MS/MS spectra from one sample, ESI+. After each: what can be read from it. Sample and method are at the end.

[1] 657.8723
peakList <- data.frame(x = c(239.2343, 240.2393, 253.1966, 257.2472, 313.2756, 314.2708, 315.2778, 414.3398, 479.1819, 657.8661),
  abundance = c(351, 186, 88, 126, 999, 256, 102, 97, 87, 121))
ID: No confident match or formula. It comes off at 6.7 min.

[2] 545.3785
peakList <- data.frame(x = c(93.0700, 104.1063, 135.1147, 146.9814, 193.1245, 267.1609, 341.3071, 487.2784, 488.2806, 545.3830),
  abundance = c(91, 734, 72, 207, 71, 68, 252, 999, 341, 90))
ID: Fragments with one fitting formula: 104.1063 C5H14NO+, 93.0700 C7H9+. It comes off at 8.8 min.

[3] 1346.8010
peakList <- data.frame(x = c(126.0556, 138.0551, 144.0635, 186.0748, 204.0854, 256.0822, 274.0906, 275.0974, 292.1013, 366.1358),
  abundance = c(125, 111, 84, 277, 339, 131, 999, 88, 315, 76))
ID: Fragments with one fitting formula: 138.0551 C7H8NO2+, 126.0556 C6H8NO2+. It comes off at 3.9 min.

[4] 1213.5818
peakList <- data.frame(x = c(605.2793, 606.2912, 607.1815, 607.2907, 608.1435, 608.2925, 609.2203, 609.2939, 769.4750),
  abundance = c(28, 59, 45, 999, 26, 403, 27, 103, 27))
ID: Best ion formula, uncertain: C72H77N8O10+. Much of the strong signal is not assigned to this ion. It comes off at 13.6 min.

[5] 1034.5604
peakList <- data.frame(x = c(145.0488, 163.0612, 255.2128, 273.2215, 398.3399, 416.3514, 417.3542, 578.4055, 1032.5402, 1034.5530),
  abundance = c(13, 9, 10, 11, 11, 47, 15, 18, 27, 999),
  ion = c("C6H9O4+", NA, NA, "C19H29O+", "C27H44NO+", "C27H46NO2+", NA, "C33H56NO7+", NA, "C50H84NO21+ (precursor)"))
ID: [M+H]+ of C50H83NO21; probably Tomatine, CC1CCC2(NC1)OC1CC3C4CCC5CC(OC6OC(CO)C(OC7OC(CO)C(O)C(OC8OCC(O)C(O)C8O)C7OC7OC(CO)C(O)C(O)C7O)C(O)C6O)CCC5(C)C4CCC3(C)C1C2C or a near isomer. Class: Steroids and steroid derivatives. It comes off at 3.1 min.
Structure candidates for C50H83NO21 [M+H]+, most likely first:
Tomatine, CC1CCC2(NC1)OC1CC3C4CCC5CC(OC6OC(CO)C(OC7OC(CO)C(O)C(OC8OCC(O)C(O)C8O)C7OC7OC(CO)C(O)C(O)C7O)C(O)C6O)CCC5(C)C4CCC3(C)C1C2C: 0.74
CC1CCC2(NC1)OC1CC3C4CCC5CC(OC6OC(CO)C(OC7OC(CO)C(OC8OCC(O)C(O)C8O)C(O)C7OC7OC(CO)C(O)C(O)C7O)C(O)C6O)CCC5(C)C4CCC3(C)C1C2C: 0.04
other: 0.22

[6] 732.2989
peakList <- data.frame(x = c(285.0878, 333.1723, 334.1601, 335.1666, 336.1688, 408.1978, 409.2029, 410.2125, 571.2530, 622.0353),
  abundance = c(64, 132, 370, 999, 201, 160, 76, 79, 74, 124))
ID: Formula candidates: C38H47NNaO12+ 0.24. It comes off at 6.6 min.

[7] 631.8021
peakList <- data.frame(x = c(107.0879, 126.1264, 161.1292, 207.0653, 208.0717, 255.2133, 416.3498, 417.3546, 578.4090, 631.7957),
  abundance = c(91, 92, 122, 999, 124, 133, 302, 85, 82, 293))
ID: No confident match or formula. It comes off at 3.5 min.

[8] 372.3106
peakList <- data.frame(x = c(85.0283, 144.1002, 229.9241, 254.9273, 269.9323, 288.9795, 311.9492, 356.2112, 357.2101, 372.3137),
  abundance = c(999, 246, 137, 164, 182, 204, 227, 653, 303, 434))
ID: Best ion formula, uncertain: C21H42NO4+. It comes off at 6.4 min.

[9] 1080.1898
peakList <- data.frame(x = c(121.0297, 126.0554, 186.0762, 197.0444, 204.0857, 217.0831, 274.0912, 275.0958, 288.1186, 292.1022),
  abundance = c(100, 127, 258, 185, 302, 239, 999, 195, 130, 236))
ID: Fragments with one fitting formula: 126.0554 C6H8NO2+. It comes off at 4.0 min.

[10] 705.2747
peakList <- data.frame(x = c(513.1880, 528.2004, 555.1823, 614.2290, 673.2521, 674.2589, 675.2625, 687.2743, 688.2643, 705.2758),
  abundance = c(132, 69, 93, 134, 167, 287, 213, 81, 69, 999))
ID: Neutral losses: CH2O to 675.2625. It comes off at 5.5 min.

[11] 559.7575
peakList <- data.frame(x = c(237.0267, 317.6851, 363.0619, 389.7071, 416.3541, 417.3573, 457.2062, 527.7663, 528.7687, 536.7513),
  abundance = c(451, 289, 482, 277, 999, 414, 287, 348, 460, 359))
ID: Unknown. It comes off at 3.2 min.

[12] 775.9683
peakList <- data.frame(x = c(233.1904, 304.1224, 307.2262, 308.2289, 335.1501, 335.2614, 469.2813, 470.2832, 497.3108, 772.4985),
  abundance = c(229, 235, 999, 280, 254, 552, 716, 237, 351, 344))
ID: No confident match or formula. It comes off at 13.5 min.

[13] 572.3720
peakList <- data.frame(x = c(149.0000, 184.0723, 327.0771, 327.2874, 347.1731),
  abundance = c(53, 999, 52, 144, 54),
  ion = c("C4H6O4P+", "C5H15NO4P+", NA, "C20H39O3+", NA))
ID: A weak lead: LPC 22:4, C30H54NO7P, [M+H]+. It comes off at 7.8 min.

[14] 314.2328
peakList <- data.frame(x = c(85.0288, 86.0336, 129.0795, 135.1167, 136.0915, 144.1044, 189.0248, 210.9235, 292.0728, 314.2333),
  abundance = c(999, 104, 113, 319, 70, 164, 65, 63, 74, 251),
  ion = c("C4H5O2+", NA, NA, "C10H15+ loss of C7H17NO4", NA, NA, NA, NA, NA, "C17H32NO4+ (precursor)"))
ID: Composition C17H32NO4+; not identified further. Class: Fatty Acyls. A better scan would help confirm this. It comes off at 4.0 min.

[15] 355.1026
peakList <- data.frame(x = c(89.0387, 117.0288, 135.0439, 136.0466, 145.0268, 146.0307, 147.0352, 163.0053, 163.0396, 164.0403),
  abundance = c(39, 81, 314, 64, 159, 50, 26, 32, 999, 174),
  ion = c(NA, NA, "C8H7O2+", NA, NA, NA, NA, NA, "C9H7O3+ loss of C7H12O6", NA))
ID: Best ion formula, uncertain: C16H19O9+. A better scan would help confirm this. It comes off at 0.8 min.
Structure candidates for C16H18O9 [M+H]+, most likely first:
Chlorogenic Acid, O=C(C=Cc1ccc(O)c(O)c1)OC1CC(O)(C(=O)O)CC(O)C1O: 0.20
O=COC1(O)CC(O)C(O)C(OC(=O)C=Cc2ccc(O)c(O)c2)C1: 0.04
Cryptochlorogenic acid, O=C(C=Cc1ccc(O)c(O)c1)OC1C(O)CC(O)(C(=O)O)CC1O: 0.03
other: 0.73

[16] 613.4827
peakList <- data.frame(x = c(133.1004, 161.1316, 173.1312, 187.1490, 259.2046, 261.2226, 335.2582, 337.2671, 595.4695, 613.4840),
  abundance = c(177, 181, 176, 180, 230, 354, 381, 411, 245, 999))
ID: Composition C39H65O5+; not identified further. It comes off at 14.3 min.

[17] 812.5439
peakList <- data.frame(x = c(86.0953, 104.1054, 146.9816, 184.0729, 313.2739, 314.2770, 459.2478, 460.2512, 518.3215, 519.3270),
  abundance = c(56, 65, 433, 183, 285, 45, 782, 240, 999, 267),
  ion = c("C5H12N+", NA, NA, "C5H15NO4P+", "C19H37O3+", NA, "C23H40O7P+", NA, "C26H49NO7P+", NA))
ID: Best ion formula, uncertain: C44H79NO10P+. This spectrum alone may not be enough to confirm it. It comes off at 7.1 min.

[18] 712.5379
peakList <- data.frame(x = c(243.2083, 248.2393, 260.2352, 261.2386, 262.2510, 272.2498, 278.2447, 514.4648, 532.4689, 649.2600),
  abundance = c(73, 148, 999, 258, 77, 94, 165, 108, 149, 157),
  ion = c(NA, NA, "C18H30N+", NA, "C18H32N+", NA, NA, NA, NA, NA))
ID: Best ion formula, uncertain: C40H74NO9+. A better scan would help confirm this. It comes off at 12.6 min.

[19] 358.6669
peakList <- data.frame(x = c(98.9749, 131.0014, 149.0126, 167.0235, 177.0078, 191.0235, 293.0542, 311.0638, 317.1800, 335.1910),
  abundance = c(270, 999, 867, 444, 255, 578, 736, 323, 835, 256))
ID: No annotation. It comes off at 6.1 min.

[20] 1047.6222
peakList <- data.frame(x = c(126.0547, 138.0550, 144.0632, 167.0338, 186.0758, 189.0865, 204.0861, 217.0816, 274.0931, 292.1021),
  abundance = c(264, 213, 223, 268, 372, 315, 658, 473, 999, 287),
  ion = c("C6H8NO2+", "C7H8NO2+", NA, "C8H7O4+", "C8H12NO4+", "C7H13N2O4+", "C8H14NO5+", "C8H13N2O5+", "C11H16NO7+", "C11H18NO8+"))
ID: Likely formula C52H94N2O21 ([M+H-2H2O]+, ion C52H91N2O19+). It comes off at 3.9 min.

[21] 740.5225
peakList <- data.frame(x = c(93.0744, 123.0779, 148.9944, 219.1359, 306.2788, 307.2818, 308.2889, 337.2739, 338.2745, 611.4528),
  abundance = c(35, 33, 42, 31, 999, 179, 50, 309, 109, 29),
  ion = c(NA, NA, NA, NA, "C20H36NO+", NA, NA, "C21H37O3+", NA, NA))
ID: [M+H]+ of C41H74NO8P; probably LNAPE 18:2/N-18:2, CCCCCC=CCC=CCCCCCCCC(=O)NCCOP(=O)(O)OCC(O)COC(=O)CCCCCCCC=CCC=CCCCCC or a near isomer. It comes off at 14.0 min.
Structure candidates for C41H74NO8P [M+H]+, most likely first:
LNAPE 18:2/N-18:2, CCCCCC=CCC=CCCCCCCCC(=O)NCCOP(=O)(O)OCC(O)COC(=O)CCCCCCCC=CCC=CCCCCC: 0.73
other: 0.27

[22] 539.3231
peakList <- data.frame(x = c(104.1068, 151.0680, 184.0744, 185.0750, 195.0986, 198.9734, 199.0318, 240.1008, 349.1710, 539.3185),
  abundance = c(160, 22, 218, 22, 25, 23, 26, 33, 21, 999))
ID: Fragments with one fitting formula: 104.1068 C5H14NO+. It comes off at 7.5 min.

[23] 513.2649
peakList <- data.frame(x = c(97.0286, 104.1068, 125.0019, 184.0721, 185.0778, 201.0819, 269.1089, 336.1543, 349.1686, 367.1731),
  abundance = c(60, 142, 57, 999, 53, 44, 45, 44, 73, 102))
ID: Fragments with one fitting formula: 104.1068 C5H14NO+, 97.0286 C5H5O2+. It comes off at 7.8 min.

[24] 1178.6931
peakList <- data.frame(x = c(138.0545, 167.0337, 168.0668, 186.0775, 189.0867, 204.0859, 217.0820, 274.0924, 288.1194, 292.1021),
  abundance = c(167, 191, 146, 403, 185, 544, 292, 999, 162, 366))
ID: No confident match or formula. It comes off at 3.9 min.

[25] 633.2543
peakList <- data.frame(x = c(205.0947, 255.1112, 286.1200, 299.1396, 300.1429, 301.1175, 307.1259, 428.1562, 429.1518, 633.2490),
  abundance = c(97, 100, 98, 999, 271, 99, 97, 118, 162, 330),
  ion = c(NA, "C15H15N2O2+", NA, "C17H19N2O3+", NA, "C16H17N2O4+", NA, "C22H24N2O7+•", NA, "C33H37N4O9+ (precursor)"))
ID: Best ion formula, uncertain: C33H37N4O9+. This spectrum alone may not be enough to confirm it. It comes off at 5.2 min.

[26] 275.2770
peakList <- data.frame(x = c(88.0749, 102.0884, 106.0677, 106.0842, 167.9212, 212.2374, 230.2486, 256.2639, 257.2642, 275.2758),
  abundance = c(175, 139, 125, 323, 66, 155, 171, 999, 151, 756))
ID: Unknown. It comes off at 4.8 min.

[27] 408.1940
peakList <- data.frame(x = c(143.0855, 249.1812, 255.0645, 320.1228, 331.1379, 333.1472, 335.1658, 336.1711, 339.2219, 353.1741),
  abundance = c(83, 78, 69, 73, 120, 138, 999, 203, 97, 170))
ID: Fragments with one fitting formula: 143.0855 C11H11+. It comes off at 9.7 min.

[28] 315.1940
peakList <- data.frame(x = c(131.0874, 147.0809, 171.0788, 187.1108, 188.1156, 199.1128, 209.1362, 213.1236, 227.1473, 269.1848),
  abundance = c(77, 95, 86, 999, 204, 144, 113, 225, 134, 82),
  ion = c(NA, "C10H11O+ loss of C10H16O2", NA, "C13H15O+ loss of C7H12O2", NA, NA, NA, NA, NA, NA))
ID: Best ion formula, uncertain: C20H27O3+. This spectrum alone may not be enough to confirm it. It comes off at 7.2 min.
Structure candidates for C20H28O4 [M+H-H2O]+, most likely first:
CC(C)(O)c1ccc2c(c1)C(O)CC1C(C)(C(=O)O)CCCC21C: 0.31
CC(C)(O)c1ccc2c(c1)CCC1C(C)(C(=O)O)CCC(O)C21C: 0.05
other: 0.64

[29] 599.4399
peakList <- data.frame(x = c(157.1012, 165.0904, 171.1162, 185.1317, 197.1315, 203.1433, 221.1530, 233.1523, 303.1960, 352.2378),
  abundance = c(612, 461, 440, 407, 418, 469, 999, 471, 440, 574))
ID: Formula candidates: C36H59N2O5+ 0.15. Fragments with one fitting formula: 171.1162 C13H15+, 157.1012 C12H13+. It comes off at 11.5 min.

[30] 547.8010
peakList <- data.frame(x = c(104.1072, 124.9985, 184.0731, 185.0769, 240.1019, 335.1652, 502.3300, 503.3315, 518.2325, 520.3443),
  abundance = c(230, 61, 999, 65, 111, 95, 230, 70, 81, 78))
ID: Fragments with one fitting formula: 104.1072 C5H14NO+. It comes off at 6.9 min.

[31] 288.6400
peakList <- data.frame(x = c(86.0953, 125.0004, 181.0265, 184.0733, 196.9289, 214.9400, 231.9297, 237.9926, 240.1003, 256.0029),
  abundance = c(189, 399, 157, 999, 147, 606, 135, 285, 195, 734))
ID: Fragments with one fitting formula: 86.0953 C5H12N+. It comes off at 6.9 min.

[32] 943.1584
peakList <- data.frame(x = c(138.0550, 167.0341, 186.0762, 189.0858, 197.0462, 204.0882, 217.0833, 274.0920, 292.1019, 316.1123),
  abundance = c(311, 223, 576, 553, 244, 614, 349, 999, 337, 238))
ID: Fragments with one fitting formula: 138.0550 C7H8NO2+. It comes off at 3.9 min.

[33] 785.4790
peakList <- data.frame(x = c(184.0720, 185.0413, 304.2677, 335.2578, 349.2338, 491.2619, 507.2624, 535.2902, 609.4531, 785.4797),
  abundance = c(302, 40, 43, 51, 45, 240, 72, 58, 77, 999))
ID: No confident match or formula. It comes off at 11.0 min.

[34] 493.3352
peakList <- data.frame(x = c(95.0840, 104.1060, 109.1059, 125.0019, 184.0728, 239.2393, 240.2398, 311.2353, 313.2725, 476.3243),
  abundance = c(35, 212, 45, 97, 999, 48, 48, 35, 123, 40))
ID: Neutral losses: C6H12O6 to 313.2725. Fragments with one fitting formula: 104.1060 C5H14NO+. It comes off at 6.7 min.

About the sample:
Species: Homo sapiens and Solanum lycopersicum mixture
MS platform: maXis
Extract: 70/30 methanol/water, SPE Oasis HLB
Material: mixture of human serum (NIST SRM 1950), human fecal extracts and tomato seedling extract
Serum percent: 50
Study: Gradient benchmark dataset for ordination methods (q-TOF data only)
